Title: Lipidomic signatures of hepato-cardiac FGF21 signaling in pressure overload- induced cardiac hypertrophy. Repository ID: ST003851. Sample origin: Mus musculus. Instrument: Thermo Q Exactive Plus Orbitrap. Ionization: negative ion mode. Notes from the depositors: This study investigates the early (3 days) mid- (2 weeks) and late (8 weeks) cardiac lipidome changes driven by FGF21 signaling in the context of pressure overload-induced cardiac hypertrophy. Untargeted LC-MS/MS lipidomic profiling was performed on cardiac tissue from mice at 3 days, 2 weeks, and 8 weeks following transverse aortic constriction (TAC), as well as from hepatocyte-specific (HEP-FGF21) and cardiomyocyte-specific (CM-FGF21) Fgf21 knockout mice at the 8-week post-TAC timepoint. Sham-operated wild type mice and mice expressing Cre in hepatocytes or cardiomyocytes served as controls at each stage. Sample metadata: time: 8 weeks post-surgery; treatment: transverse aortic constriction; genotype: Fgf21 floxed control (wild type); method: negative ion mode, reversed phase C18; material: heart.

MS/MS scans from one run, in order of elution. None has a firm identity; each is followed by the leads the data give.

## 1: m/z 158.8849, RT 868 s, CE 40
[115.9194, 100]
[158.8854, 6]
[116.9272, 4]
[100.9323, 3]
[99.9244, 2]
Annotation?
Reads as inorganic or metal-containing ion. Confidence 0.80. The spectrum may be mixed.

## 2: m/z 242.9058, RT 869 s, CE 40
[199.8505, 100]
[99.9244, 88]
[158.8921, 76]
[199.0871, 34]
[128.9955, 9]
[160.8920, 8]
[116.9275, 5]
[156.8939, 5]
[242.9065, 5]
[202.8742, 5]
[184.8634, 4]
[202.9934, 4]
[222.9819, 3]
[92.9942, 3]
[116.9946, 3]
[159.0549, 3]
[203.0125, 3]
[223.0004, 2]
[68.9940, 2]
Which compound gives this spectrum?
Reads as inorganic or metal-containing ion. Confidence 0.80. The spectrum may be mixed.

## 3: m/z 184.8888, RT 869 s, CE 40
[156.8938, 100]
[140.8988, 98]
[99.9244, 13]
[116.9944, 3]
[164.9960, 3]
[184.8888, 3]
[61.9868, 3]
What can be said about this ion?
Reads as inorganic or metal-containing ion. Confidence 0.80.

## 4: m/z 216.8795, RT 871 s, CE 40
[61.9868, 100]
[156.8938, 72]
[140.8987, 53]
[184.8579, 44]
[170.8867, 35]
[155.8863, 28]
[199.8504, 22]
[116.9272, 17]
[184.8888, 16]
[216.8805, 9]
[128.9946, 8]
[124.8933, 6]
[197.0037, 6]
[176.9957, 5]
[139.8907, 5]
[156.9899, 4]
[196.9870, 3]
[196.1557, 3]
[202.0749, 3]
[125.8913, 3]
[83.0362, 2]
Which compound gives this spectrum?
Reads as inorganic or metal-containing ion. Confidence 0.80.

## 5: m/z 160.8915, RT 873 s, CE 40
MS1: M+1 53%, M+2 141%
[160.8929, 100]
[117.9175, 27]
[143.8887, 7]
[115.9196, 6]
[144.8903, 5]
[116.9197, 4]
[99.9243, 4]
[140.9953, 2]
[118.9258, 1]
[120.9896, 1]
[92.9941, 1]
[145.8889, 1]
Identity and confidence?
Reads as inorganic or metal-containing ion. Confidence 0.80.

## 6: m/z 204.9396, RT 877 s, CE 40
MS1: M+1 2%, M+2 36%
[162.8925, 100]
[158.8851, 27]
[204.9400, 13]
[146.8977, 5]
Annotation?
Reads as inorganic or metal-containing ion. Confidence 0.80.

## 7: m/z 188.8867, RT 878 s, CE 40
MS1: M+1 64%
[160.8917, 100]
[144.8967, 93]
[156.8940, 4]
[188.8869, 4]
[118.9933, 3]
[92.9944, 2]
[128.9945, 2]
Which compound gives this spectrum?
Reads as inorganic or metal-containing ion. Confidence 0.80.

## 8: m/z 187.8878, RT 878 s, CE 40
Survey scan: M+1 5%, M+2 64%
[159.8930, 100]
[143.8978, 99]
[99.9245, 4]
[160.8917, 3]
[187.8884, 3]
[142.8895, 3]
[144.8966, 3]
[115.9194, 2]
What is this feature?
Reads as inorganic or metal-containing ion. Confidence 0.80.

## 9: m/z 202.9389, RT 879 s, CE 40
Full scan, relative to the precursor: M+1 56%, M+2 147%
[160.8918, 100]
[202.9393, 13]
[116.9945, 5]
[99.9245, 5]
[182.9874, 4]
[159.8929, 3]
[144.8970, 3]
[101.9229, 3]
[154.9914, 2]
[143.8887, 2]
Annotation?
Reads as inorganic or metal-containing ion. Confidence 0.80.

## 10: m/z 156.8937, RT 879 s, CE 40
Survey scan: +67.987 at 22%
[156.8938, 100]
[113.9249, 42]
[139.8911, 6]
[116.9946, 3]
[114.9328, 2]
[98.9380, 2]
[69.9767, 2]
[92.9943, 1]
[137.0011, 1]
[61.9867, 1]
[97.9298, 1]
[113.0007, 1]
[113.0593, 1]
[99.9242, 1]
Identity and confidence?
Reads as inorganic or metal-containing ion. Confidence 0.80.

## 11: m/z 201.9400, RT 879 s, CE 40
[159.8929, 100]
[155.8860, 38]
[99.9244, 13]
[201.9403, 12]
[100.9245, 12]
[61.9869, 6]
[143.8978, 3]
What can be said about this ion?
Reads as inorganic or metal-containing ion. Confidence 0.80.

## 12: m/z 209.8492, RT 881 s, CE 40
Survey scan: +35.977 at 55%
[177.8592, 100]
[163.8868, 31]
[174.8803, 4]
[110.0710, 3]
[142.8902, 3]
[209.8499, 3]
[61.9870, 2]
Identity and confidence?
Reads as inorganic or metal-containing ion. Confidence 0.80.

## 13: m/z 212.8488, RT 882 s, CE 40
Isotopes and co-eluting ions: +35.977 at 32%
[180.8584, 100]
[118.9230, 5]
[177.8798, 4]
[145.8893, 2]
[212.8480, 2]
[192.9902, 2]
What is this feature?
Reads as inorganic or metal-containing ion. Confidence 0.80.

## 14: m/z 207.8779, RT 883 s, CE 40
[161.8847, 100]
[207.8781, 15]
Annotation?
Reads as inorganic or metal-containing ion. This scan alone may not settle the call. Confidence 0.78.

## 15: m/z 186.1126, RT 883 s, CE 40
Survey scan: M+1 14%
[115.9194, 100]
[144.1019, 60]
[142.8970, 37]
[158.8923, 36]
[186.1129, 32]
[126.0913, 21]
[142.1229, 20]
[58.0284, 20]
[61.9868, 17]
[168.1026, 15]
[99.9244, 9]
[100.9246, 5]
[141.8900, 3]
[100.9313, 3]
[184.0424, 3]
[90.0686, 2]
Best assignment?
Ion formula probably C9H16NO3-. Much of the strong signal is not assigned to this ion.
